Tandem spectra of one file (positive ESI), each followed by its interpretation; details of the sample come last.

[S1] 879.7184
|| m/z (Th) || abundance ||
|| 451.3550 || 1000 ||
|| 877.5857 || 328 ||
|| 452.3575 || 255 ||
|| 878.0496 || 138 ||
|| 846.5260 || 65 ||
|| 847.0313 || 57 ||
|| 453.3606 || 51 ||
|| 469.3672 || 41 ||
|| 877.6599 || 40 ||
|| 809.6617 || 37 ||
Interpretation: Tentative composition C58H96NaO4+. This ion alone may not settle the call. RT 1314 s.
Fragment ions: 451.3550: C29H48NaO2+

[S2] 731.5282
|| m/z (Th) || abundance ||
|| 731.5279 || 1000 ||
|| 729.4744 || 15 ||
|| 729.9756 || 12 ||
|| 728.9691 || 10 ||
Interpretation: Tentative composition C38H76NaO11+. This ion alone may not settle the call. RT 1336 s.

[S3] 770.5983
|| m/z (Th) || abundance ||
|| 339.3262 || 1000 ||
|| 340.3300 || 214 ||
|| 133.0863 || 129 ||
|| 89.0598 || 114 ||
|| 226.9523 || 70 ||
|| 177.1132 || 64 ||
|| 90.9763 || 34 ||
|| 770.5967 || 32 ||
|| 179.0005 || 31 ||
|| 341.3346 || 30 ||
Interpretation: Ion C40H84NO12+, likely [M+NH4]+ of C40H80O12; structure open. RT 1342 s.
Chance of each structure for C40H80O12 [M+NH4]+: 14% CCCCCCCCCCCCCCCCCCCC(=O)OCCOCCOCCOCCOCCOCCOCCOCCOCCOCCO (in silico); 3% CCCCCCCCC=CCCCCCCCCOCCOCCOCCOCCOCCOCCOCCOCCOCCOCCOCCO (in silico); 83% not listed
Fragment ions: 770.5967: C40H84NO12+ (precursor); 339.3262: C22H43O2+; 177.1132: C8H17O4+; 133.0863: C6H13O3+; 89.0598: C4H9O2+

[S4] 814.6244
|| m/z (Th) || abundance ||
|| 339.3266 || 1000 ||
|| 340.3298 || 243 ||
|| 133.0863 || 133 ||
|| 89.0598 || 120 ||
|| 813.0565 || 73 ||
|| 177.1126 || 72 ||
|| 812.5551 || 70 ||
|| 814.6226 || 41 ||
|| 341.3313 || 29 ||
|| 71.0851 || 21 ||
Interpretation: Ion C42H88NO13+, likely [M+NH4]+ of C42H84O13; structure open. RT 1346 s.
Chance of each structure for C42H84O13 [M+NH4]+: 19% CCCCCCCCCCCCCCCCCCCC(=O)OCCOCCOCCOCCOCCOCCOCCOCCOCCOCCOCCO (in silico); 81% not listed
Fragment ions: 814.6226: C42H88NO13+ (precursor); 339.3266: C22H43O2+; 177.1126: C8H17O4+; 133.0863: C6H13O3+; 89.0598: C4H9O2+

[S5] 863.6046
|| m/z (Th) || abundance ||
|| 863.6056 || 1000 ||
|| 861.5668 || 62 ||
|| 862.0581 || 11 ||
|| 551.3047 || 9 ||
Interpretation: Tentative composition C44H88NaO14+. This ion alone may not settle the call. RT 1349 s.

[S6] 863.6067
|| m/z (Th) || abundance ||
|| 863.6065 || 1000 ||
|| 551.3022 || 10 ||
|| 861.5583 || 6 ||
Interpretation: Ion C44H88NaO14+, likely [M+Na]+ of C44H88O14; structure open. This ion alone may not settle the call. RT 1352 s.
Fragment ions: 863.6065: C44H88NaO14+ (precursor); 551.3022: C24H48NaO12+

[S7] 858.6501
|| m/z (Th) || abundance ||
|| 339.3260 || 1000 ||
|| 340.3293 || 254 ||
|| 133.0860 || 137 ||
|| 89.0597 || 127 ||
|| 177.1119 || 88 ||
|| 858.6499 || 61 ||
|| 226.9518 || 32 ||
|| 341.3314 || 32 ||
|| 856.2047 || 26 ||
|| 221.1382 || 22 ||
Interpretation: Ion C44H92NO14+, likely [M+NH4]+ of C44H88O14; structure open. RT 1352 s.
Chance of each structure for C44H88O14 [M+NH4]+: 18% CCCCCCCCCCCCCCCCCCCC(=O)OCCOCCOCCOCCOCCOCCOCCOCCOCCOCCOCCOCCO (in silico); 3% CCCCCCCCC=CCCCCCCCCOCCOCCOCCOCCOCCOCCOCCOCCOCCOCCOCCOCCOCCO (in silico); 79% not listed
Fragment ions: 858.6499: C44H92NO14+ (precursor); 339.3260: C22H43O2+; 177.1119: C8H17O4+; 133.0860: C6H13O3+; 89.0597: C4H9O2+

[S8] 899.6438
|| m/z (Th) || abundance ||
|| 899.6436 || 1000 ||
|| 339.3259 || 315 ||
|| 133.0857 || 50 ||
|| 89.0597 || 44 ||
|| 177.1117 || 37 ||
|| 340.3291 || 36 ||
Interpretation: By mass alone: 133.0857 C6H13O3+, 89.0597 C4H9O2+. Commonly read as 133.0857 (polyethylene glycol unit), though other structures fit. RT 1362 s.

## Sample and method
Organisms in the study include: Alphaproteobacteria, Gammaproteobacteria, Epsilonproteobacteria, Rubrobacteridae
Acquired on: maXis
Material: bacterial cells
Method: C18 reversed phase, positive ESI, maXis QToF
Extract: acetone extract of biomass
Data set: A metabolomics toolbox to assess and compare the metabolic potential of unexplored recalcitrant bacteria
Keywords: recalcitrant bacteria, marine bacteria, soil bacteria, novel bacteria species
